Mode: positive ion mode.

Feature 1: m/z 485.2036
[263.1179,5](C17H15N2O+)  [307.1288,7](C15H19N2O5+)  [309.1236,23](C18H17N2O3+)  [320.1396,7](C19H18N3O2+)  [335.1239,6](C16H19N2O6+)  [348.1343,5](C20H18N3O3+)  [381.1812,9](C22H25N2O4+)  [397.1761,100](C22H25N2O5+)  [398.1793,14]  [425.1705,8](C23H25N2O6+)  [468.1768,18](C24H26N3O7+)  [469.1801,5]
What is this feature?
Ion formula probably C24H29N4O7+. Estimated probability 0.51. Retention 4.6 min.

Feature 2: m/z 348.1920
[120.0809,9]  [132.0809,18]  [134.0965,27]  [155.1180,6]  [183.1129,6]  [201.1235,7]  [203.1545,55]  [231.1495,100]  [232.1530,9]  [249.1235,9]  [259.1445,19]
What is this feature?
Formula candidates: C18H26N3O4+ (92% of fragment height). The first would be C18H25N3O4 as [M+H]+. Under C18H26N3O4+: peaks explained: 259.1445 C15H19N2O2+, 249.1235 C13H17N2O3+, 231.1495 C14H19N2O+, 203.1545 C13H19N2+, 201.1235 C9H17N2O3+, 183.1129 C9H15N2O2+, 155.1180 C8H15N2O+, 134.0965 C9H12N+, 132.0809 C9H10N+, 120.0809 C8H10N+. Retention 2.7 min.

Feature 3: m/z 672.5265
[113.0599,5](C6H9O2+)  [123.0418,14]  [123.0806,7](C8H11O+)  [130.0864,4]  [133.0860,100](C6H13O3+)  [137.0575,6]  [175.0964,5](C8H15O4+)  [177.1123,31](C8H17O4+)  [195.0988,4]  [197.0785,7]  [221.1384,4](C10H21O5+)  [459.2794,6](C20H43O11+)
Identity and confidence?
Ion formula probably C34H74NO11+. Estimated probability 0.67. Retention 8.2 min.
Candidates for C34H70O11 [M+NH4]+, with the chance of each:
- CCCCCCCCCCCCCCOCCOCCOCCOCCOCCOCCOCCOCCOCCOCCO 10%
- none of these 90%

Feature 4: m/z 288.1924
[102.0915,8](C5H12NO+)  [120.0809,4](C8H10N+)  [121.0841,3]  [128.1071,11](C7H14NO+)  [129.1024,5](C6H13N2O+)  [130.0864,55](C6H12NO2+)  [144.1021,65](C7H14NO2+)  [145.1053,3]  [195.0766,17]  [243.1705,10](C12H23N2O3+)  [245.1286,5]  [246.1322,36]  [247.1349,6]  [288.1919,100](C13H26N3O4+ (precursor))
What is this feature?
Ion formula probably C13H26N3O4+. This ion alone may not settle the call. Estimated probability 0.71. Retention 2.7 min.

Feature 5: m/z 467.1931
[105.0700,15](C8H9+)  [159.0919,19](C10H11N2+)  [243.0880,8](C12H11N4O2+)  [334.1398,49](C16H20N3O5+)  [335.1240,100](C16H19N2O6+)  [336.1277,7]  [347.1506,69](C20H19N4O2+)  [348.1537,10]  [376.1382,12](C17H20N4O6+•)  [379.1649,8](C22H23N2O4+)  [407.1608,24](C23H23N2O5+)  [424.1866,31](C23H26N3O5+)  [450.1655,8](C24H24N3O6+)  [467.1933,38](C24H27N4O6+ (precursor))
What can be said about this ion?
Ion formula probably C24H27N4O6+. Estimated probability 0.65. Retention 4.7 min.

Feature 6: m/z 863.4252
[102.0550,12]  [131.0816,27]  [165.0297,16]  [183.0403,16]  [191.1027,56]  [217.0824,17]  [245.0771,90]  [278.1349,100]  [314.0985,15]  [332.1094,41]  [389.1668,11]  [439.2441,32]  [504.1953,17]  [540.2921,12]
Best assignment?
Fragments with one fitting formula: 131.0816 C5H11N2O2+, 102.0550 C4H8NO2+. Retention 6.1 min.

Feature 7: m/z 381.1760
[105.0547,100](C4H9O3+)  [110.0713,6]  [116.0705,6]  [120.0808,8]  [129.1024,7]  [155.0704,26](C8H11O3+)  [158.0967,7]  [173.0809,35](C8H13O4+)  [191.0915,25](C8H15O5+)  [221.1396,9]  [234.1087,8]  [281.1134,6]  [299.0692,6]  [381.1767,14](C16H29O10+ (precursor))
What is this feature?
Ion formula probably C16H29O10+. Estimated probability 0.76. Retention 1.8 min.

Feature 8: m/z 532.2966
[103.0391,100](C4H7O3+)  [103.0756,11](C5H11O2+)  [110.0714,18](C5H8N3+)  [116.0706,7](C5H10NO2+)  [129.1021,6](C6H13N2O+)  [133.0860,12](C6H13O3+)  [136.0756,6](C8H10NO+)  [147.0653,18](C6H11O4+)  [191.0916,8](C8H15O5+)  [201.1235,11](C9H17N2O3+)  [235.1178,12](C10H19O6+)  [239.1031,12](C11H15N2O4+)  [253.0934,10](C10H13N4O4+)  [366.1783,5]
What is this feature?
Ion formula probably C23H42N5O9+. This scan alone may not settle the call. Estimated probability 0.55. Retention 2.7 min.

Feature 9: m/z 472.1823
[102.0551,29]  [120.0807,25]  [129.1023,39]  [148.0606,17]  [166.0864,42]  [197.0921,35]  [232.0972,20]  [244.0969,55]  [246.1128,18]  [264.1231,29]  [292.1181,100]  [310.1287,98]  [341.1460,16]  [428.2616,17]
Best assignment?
Neutral losses: C6H10O5 to 310.1287, C6H12O6 to 292.1181. Fragments with one fitting formula: 166.0864 C9H12NO2+, 148.0606 C5H10NO4+, 129.1023 C6H13N2O+, 120.0807 C8H10N+, 102.0551 C4H8NO2+. Commonly read as 120.0807 (phenylalanine immonium), though other structures fit. Retention 1.0 min.

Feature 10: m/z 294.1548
[101.0597,15](C5H9O2+)  [118.0863,46](C5H12NO2+)  [120.0809,100](C8H10N+)  [123.0806,34](C8H11O+)  [130.0653,19](C9H8N+)  [157.0499,27](C7H9O4+)  [166.0866,59](C9H12NO2+)  [229.9276,25]  [230.9353,15]  [247.1448,59]  [248.1476,24]  [253.1425,13]  [275.1394,20]  [294.1530,68](C12H24NO7+ (precursor))
What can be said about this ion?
Ion formula probably C12H24NO7+. Estimated probability 0.80. Retention 2.8 min.

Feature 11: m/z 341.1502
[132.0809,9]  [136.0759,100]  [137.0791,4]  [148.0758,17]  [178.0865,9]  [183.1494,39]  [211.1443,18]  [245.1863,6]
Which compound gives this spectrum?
Formula candidates: C19H21N2O4+ (86% of fragment height). The first would be C19H20N2O4 as [M+H]+. Under C19H21N2O4+: assigned ions: 178.0865 C10H12NO2+, 148.0758 C9H10NO+, 136.0759 C8H10NO+, 132.0809 C9H10N+. Retention 2.9 min.

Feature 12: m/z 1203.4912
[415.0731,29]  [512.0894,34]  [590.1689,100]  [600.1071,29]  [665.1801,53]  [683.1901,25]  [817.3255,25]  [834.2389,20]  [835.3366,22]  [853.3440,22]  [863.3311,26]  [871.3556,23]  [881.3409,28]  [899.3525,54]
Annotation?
No confident match or formula. Retention 6.9 min.

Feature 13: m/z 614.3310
[110.0601,5](C6H8NO+)  [140.0708,9](C7H10NO2+)  [152.0707,11](C8H10NO2+)  [170.0813,6](C8H12NO3+)  [188.0919,7](C8H14NO4+)  [311.2583,100](C19H35O3+)  [312.2618,13]  [512.2776,12](C26H43NO7P+)  [530.2869,7](C26H45NO8P+)
What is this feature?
Ion formula probably C27H53NO12P+. Estimated probability 0.59. Retention 6.7 min.
Candidates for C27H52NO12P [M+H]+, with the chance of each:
- CCCCCCC=CCCCCCCCC(=O)OCC(O)COP(=O)(O)OCCNCC1(O)OCC(O)C(O)C1O (in silico) 9%
- CCCCCCC=CCCCCCCCC(=O)OC(CO)COP(=O)(O)OCCNCC1(O)OCC(O)C(O)C1O (in silico) 4%
- none of these 87%

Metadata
Source: Mitsuaria sp. BK045
Mass spectrometer: Q Exactive
Preparation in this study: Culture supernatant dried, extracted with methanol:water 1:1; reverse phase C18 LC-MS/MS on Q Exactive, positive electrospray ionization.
Run details: medium: R2A; strain: Mitsuaria sp. BK045; method: C18 reverse phase, positive mode, Q Exactive; extract: methanol-water (1:1); material: culture supernatant
Project: Populus trees 153 microbial isolates
MassIVE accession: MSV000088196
